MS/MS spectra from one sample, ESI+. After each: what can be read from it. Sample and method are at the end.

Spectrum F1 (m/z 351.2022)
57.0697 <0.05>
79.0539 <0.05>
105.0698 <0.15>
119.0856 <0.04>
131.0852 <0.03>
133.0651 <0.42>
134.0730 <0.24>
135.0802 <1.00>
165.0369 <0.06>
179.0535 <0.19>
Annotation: Tentative formulas, best first: C16H31O8+ 0.83. The first would be C16H30O8 as [M+H]+. If C16H31O8+: assigned ions: 135.0802 C9H11O+, 133.0651 C9H9O+, 119.0856 C9H11+, 105.0698 C8H9+, 79.0539 C6H7+, 57.0697 C4H9+. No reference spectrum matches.

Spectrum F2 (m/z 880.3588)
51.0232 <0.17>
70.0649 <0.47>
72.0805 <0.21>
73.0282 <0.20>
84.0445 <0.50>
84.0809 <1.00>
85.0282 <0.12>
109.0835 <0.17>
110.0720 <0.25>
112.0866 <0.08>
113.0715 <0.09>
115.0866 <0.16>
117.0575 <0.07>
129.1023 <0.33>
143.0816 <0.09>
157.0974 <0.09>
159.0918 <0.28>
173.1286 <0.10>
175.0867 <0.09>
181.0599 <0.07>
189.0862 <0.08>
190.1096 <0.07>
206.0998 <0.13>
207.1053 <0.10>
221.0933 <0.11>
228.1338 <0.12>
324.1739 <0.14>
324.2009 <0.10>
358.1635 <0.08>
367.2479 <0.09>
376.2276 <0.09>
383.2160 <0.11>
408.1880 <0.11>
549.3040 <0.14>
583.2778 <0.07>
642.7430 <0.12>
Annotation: Low-mass fragments fit 173.1286 C8H17N2O2+, 159.0918 C10H11N2+, 157.0974 C7H13N2O2+, 143.0816 C6H11N2O2+, 129.1023 C6H13N2O+, 115.0866 C5H11N2O+, 113.0715 C5H9N2O+, 112.0866 C5H10N3+, 85.0282 C4H5O2+, 84.0809 C5H10N+, 84.0445 C4H6NO+, 73.0282 C3H5O2+, 72.0805 C4H10N+, 70.0649 C4H8N+, 51.0232 C4H3+. Commonly read as 159.0918 (tryptophan immonium), 84.0809 (lysine or pipecolate immonium), 84.0445 (glutamate or glutamine fragment), though other structures fit. Formula: undetermined. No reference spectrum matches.

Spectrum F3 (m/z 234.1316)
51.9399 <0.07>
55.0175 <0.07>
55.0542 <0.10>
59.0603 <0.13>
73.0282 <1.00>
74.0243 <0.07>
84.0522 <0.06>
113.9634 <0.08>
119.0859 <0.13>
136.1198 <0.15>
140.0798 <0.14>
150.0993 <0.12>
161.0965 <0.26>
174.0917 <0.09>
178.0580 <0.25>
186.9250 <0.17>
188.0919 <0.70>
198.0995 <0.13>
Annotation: Low-mass fragments fit 119.0859 C9H11+, 73.0282 C3H5O2+, 59.0603 C2H7N2+, 55.0542 C4H7+, 55.0175 C3H3O+. Formula: undetermined. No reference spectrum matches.

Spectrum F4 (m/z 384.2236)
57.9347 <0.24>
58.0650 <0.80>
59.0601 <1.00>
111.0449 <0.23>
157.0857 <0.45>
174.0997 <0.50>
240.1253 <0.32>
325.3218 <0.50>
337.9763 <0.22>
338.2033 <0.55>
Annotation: Low-mass fragments fit 157.0857 C8H13O3+, 59.0601 C2H7N2+, 58.0650 C3H8N+. Formula: undetermined. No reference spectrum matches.

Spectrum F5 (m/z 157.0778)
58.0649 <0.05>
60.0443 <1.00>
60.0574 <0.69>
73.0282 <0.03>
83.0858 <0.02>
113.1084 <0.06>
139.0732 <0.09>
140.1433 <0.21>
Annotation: Low-mass fragments fit 58.0649 C3H8N+. Formula: undetermined. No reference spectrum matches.

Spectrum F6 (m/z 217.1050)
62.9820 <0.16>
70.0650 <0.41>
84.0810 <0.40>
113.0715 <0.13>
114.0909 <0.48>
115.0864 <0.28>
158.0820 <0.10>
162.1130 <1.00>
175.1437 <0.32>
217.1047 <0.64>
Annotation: Low-mass fragments fit 115.0864 C5H11N2O+, 113.0715 C5H9N2O+, 84.0810 C5H10N+, 70.0650 C4H8N+. Commonly read as 84.0810 (lysine or pipecolate immonium), 70.0650 (proline immonium), though other structures fit. Formula: undetermined. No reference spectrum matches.

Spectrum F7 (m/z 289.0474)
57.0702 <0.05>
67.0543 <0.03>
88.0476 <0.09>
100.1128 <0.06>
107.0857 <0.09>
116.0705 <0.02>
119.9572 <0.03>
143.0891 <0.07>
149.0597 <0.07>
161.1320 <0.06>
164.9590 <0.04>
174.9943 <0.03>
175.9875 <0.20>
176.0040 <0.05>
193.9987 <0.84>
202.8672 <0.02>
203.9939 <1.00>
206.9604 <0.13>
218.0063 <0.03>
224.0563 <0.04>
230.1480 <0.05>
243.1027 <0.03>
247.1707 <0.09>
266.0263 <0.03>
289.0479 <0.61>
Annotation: Low-mass fragments fit 107.0857 C8H11+, 57.0702 C4H9+. Formula: undetermined. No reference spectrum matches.

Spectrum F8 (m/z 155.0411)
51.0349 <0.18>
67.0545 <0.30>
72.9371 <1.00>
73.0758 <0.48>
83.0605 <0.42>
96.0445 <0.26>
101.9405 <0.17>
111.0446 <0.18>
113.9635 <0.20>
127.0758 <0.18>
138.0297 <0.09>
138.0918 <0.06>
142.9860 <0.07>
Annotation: Low-mass fragments fit 96.0445 C5H6NO+, 83.0605 C4H7N2+. Formula: undetermined. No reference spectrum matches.

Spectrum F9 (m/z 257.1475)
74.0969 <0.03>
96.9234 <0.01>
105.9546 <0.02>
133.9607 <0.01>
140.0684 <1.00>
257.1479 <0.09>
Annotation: Tentative composition C10H22N2NaO4+. Likely class: Carboxylic acids and derivatives. Estimated probability 0.89.
Assigned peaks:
  m/z 257.1479 C10H22N2NaO4+ precursor
  m/z 140.0684 C5H11NNaO2+ loss of C5H11NO2

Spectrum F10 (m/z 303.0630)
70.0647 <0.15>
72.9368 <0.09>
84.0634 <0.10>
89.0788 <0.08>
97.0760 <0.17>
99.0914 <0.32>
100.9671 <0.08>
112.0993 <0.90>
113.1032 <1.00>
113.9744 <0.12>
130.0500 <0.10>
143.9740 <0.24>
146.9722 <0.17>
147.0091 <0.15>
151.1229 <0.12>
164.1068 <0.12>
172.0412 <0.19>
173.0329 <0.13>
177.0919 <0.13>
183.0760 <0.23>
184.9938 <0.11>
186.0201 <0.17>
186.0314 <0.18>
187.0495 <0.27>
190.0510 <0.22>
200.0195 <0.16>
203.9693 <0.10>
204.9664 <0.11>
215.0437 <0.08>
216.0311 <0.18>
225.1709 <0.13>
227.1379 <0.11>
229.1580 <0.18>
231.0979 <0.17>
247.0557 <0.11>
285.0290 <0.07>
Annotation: Low-mass fragments fit 164.1068 C10H14NO+, 151.1229 C9H15N2+, 130.0500 C5H8NO3+, 99.0914 C5H11N2+, 97.0760 C5H9N2+, 70.0647 C4H8N+. Formula: undetermined. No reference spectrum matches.

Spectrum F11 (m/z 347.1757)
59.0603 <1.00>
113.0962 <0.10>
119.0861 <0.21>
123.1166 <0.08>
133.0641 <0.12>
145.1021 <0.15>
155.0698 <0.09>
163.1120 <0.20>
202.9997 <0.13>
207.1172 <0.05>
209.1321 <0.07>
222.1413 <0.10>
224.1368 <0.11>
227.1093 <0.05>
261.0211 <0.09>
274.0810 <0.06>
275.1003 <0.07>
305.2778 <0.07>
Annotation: Low-mass fragments fit 163.1120 C11H15O+, 123.1166 C9H15+, 119.0861 C9H11+, 113.0962 C7H13O+, 59.0603 C2H7N2+. Formula: undetermined. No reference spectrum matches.

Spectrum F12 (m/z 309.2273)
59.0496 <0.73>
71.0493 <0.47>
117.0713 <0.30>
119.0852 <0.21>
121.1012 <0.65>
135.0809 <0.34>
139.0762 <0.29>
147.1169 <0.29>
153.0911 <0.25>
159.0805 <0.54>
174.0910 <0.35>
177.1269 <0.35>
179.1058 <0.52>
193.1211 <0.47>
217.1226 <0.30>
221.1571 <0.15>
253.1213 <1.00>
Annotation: Low-mass fragments fit 71.0493 C4H7O+, 59.0496 C3H7O+. Formula: undetermined. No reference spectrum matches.

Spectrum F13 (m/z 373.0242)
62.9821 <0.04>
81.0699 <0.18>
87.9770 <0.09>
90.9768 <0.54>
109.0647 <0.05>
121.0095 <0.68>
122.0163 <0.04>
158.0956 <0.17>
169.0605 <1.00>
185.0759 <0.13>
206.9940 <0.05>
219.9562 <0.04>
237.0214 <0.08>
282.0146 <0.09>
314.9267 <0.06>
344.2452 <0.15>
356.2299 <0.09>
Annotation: Low-mass fragments fit 169.0605 C7H9N2O3+, 81.0699 C6H9+. Formula: undetermined. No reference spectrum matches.

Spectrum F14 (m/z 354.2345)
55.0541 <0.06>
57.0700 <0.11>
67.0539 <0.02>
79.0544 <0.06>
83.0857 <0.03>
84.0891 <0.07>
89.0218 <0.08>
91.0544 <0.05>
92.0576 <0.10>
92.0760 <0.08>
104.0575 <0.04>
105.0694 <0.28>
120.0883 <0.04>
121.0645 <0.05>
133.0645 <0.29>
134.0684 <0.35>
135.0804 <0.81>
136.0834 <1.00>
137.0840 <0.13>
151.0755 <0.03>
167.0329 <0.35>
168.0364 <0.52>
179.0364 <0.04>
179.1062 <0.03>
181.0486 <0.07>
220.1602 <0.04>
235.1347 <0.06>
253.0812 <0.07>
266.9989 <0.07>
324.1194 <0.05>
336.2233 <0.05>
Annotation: Low-mass fragments fit 135.0804 C9H11O+, 105.0694 C8H9+, 79.0544 C6H7+, 57.0700 C4H9+, 55.0541 C4H7+. Formula: undetermined. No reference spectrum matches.

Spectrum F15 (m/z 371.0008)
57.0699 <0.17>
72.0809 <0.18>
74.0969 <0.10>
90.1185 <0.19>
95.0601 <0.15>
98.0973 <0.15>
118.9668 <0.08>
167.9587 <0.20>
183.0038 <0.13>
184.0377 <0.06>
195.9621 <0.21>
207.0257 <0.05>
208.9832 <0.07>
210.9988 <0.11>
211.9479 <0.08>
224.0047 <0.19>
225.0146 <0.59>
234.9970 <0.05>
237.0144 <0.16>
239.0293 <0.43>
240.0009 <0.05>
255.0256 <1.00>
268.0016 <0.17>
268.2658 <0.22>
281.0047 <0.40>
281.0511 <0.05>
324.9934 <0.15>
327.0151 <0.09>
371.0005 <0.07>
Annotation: Low-mass fragments fit 95.0601 C5H7N2+, 74.0969 C4H12N+, 72.0809 C4H10N+, 57.0699 C4H9+. Formula: undetermined. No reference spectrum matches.

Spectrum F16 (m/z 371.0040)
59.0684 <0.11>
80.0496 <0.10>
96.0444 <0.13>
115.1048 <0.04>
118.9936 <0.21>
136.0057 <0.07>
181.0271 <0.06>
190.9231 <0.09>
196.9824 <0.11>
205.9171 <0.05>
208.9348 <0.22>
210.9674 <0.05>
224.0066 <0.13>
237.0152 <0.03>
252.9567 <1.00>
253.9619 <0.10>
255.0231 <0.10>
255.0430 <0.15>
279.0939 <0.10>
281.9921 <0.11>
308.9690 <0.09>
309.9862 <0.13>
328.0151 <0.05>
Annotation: Low-mass fragments fit 96.0444 C5H6NO+, 80.0496 C5H6N+. Formula: undetermined. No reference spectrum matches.
